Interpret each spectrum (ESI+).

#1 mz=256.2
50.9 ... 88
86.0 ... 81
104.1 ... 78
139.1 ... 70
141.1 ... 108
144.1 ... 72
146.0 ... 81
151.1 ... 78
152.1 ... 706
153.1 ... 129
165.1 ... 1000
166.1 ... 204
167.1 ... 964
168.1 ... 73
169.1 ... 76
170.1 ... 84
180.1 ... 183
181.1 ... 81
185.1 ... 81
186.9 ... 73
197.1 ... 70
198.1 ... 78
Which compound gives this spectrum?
Ion formula C17H22NO+; adduct and structure open. (p = 0.97). RT = 202 s

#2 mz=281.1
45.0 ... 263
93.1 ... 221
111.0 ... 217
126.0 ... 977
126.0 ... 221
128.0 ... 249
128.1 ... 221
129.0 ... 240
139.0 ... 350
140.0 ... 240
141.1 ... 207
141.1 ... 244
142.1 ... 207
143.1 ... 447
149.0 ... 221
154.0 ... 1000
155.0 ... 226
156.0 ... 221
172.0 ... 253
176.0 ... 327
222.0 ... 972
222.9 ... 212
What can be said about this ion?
Tentative composition C14H18ClN2O2+. (p = 0.74). RT = 206 s

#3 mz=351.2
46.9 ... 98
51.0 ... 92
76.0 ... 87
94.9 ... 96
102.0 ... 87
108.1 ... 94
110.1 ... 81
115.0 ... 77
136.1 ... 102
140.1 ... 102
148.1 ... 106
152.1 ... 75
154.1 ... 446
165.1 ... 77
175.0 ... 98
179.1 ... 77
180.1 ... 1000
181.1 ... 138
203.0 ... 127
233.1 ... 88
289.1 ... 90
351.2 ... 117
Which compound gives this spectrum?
[M+H]+ of C21H22N2O3; probably O=C(O)C1=CCCN(CCON=C(c2ccccc2)c2ccccc2)C1 or a near isomer. (p = 0.74). RT = 211 s.
Candidates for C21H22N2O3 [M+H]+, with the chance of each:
- O=C(O)C1=CCCN(CCON=C(c2ccccc2)c2ccccc2)C1: 0.43
- other: 0.57

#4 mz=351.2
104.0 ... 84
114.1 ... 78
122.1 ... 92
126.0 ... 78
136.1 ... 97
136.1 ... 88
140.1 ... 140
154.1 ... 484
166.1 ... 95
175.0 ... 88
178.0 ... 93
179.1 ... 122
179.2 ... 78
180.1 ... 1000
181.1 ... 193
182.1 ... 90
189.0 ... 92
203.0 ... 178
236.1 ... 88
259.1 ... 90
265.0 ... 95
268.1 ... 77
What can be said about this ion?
[M+H]+ of C21H22N2O3; probably O=C(O)C1=CCCN(CCON=C(c2ccccc2)c2ccccc2)C1 or a near isomer. (p = 0.74). RT = 212 s.
Candidates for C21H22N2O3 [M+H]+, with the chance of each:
- O=C(O)C1=CCCN(CCON=C(c2ccccc2)c2ccccc2)C1: 0.43
- other: 0.57

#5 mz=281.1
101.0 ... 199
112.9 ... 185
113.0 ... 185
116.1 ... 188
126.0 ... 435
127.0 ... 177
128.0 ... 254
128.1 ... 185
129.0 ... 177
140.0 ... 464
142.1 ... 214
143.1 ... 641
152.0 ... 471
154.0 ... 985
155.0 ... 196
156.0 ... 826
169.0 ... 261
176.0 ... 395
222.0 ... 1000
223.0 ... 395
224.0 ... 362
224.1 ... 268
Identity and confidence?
Tentative composition C14H18ClN2O2+. RT = 213 s

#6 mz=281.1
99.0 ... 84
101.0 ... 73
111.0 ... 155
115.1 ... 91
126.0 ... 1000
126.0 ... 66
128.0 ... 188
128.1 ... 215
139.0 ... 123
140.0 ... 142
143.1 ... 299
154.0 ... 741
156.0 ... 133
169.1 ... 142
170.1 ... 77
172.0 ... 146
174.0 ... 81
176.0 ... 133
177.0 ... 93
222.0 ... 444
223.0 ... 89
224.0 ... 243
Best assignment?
Tentative composition C14H18ClN2O2+. This scan alone may not settle the call. (p = 0.71). RT = 215 s

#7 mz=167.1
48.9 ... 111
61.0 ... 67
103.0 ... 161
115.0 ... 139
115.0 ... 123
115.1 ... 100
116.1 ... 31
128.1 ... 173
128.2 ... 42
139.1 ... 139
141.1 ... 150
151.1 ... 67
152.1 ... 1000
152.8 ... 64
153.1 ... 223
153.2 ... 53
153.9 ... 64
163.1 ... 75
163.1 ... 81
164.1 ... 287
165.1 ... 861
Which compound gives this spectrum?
Tentative composition C13H11+. RT = 215 s

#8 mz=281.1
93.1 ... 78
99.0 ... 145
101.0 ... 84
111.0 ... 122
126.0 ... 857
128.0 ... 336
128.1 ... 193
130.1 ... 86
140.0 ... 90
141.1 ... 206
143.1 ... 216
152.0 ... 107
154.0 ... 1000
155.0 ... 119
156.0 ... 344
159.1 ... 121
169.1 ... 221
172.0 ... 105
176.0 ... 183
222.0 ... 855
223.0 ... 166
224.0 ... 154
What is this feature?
Tentative composition C14H18ClN2O2+. This scan alone may not settle the call. (p = 0.69). RT = 216 s

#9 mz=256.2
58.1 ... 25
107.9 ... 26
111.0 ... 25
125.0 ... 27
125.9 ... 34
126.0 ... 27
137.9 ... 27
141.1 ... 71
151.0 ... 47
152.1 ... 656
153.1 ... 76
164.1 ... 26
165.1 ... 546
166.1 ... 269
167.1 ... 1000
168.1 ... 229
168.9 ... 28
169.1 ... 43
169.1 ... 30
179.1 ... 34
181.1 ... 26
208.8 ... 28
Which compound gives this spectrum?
Tentative composition C17H22NO+. This scan alone may not settle the call. (p = 0.80). RT = 216 s

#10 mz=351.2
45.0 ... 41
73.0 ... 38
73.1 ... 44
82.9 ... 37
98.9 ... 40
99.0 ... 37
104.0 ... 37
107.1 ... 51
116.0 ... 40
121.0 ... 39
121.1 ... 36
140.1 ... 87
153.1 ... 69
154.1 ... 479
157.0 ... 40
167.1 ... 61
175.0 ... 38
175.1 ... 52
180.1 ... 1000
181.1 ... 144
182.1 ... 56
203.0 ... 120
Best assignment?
Ion C21H23N2O3+, likely [M+H]+ of C21H22N2O3; structure open. This scan alone may not settle the call. (p = 0.72). RT = 221 s

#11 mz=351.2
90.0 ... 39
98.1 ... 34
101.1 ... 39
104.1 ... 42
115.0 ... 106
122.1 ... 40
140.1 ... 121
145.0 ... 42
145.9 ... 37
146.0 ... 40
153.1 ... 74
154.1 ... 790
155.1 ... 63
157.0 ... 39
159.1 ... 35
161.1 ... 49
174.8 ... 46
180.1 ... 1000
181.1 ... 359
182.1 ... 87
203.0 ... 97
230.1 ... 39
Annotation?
Tentative composition C21H23N2O3+. This scan alone may not settle the call. (p = 0.69). RT = 222 s

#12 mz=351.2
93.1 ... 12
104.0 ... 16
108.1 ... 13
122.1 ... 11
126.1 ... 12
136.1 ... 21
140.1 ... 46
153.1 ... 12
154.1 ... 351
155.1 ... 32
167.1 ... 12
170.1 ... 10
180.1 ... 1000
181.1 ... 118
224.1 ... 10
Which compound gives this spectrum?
Tentatively O=C(O)C1=CCCN(CCON=C(c2ccccc2)c2ccccc2)C1 (C21H22N2O3, [M+H]+). This scan alone may not settle the call. (p = 0.66). RT = 236 s.
Candidates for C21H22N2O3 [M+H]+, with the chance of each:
- O=C(O)C1=CCCN(CCON=C(c2ccccc2)c2ccccc2)C1: 0.66
- other: 0.34

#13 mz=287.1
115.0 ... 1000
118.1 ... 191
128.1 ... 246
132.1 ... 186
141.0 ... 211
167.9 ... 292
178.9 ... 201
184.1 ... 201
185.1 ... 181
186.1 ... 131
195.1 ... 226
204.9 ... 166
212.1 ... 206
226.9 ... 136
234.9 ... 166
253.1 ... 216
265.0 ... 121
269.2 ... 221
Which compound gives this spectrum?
Tentatively 1-(1-methylindol-5-yl)-3-(3-methyl-1,2-thiazol-5-yl)urea, Cc1cc(NC(=O)Nc2ccc3c(ccn3C)c2)sn1 (C14H14N4OS, [M+H]+). RT = 262 s

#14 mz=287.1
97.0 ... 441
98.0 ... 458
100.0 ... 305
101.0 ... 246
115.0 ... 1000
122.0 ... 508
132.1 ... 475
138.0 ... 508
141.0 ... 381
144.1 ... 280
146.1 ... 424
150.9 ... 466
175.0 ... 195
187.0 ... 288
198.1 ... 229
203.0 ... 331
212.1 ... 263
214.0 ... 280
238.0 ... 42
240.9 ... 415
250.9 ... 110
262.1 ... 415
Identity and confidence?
Best structure, with high confidence: 1-(1-methylindol-5-yl)-3-(3-methyl-1,2-thiazol-5-yl)urea, Cc1cc(NC(=O)Nc2ccc3c(ccn3C)c2)sn1 (C14H14N4OS, [M+H]+). RT = 277 s

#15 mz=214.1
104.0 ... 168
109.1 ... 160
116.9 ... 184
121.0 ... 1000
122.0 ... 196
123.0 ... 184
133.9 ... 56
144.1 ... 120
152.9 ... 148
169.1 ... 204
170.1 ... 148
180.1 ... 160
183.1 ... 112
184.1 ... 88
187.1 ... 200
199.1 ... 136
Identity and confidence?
[M+H]+ of C13H11NS, probably Thiobenzanilide, S=C(Nc1ccccc1)c1ccccc1. RT = 304 s

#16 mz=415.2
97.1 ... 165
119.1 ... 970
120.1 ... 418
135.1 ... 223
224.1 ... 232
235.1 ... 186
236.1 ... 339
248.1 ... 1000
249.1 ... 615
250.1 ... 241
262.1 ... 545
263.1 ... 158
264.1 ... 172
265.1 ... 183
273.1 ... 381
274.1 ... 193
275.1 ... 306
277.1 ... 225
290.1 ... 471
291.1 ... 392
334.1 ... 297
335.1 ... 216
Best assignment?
Tentative composition C24H31O6+. This scan alone may not settle the call. RT = 314 s

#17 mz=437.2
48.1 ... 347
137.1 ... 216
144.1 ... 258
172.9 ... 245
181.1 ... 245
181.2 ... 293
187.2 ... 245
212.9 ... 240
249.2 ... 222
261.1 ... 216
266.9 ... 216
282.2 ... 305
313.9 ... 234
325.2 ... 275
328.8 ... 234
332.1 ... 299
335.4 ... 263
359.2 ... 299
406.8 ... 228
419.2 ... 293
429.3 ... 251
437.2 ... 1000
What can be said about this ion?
Tentative composition C24H30NaO6+. This ion alone may not settle the call. RT = 315 s

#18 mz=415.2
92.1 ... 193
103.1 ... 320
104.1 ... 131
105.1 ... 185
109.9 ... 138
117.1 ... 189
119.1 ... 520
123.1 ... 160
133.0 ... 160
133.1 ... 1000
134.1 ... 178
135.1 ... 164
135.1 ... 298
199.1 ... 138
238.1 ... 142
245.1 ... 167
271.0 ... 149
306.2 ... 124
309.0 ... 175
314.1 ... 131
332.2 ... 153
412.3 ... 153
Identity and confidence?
Tentative composition C24H31O6+. This scan alone may not settle the call. RT = 321 s

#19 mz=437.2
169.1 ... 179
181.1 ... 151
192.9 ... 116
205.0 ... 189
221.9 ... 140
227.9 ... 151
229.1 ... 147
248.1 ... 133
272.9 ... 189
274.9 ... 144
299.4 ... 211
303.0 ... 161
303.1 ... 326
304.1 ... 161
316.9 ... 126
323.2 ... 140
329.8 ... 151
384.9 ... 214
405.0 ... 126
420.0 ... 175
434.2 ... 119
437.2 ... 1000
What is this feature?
Tentative composition C24H30NaO6+. This ion alone may not settle the call. RT = 324 s

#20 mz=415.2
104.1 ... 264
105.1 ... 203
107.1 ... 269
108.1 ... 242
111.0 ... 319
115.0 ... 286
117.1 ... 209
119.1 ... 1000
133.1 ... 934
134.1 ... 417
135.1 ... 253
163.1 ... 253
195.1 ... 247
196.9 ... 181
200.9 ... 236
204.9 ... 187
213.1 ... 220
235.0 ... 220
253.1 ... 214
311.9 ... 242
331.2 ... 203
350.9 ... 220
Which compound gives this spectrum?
Tentative composition C24H31O6+. This scan alone may not settle the call. RT = 324 s

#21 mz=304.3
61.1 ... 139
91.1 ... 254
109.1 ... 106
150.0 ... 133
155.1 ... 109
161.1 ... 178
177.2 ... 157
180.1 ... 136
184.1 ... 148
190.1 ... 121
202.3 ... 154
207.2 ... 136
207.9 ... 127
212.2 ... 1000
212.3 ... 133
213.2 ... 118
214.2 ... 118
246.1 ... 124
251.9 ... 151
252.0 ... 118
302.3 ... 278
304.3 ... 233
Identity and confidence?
Tentative composition C21H38N+. RT = 324 s

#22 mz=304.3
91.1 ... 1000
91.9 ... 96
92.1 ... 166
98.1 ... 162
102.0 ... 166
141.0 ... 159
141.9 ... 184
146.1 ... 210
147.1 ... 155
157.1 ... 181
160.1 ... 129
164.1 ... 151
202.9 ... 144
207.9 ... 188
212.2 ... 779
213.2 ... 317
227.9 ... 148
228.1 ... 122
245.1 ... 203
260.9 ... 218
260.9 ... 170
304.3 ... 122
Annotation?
Tentative composition C21H38N+. RT = 327 s

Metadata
Mass spectrometer: maXis
Sample metadata: dose: 10 µM; run type: standard; extract: methanol
Title: NIH Pharmacologically Active Library
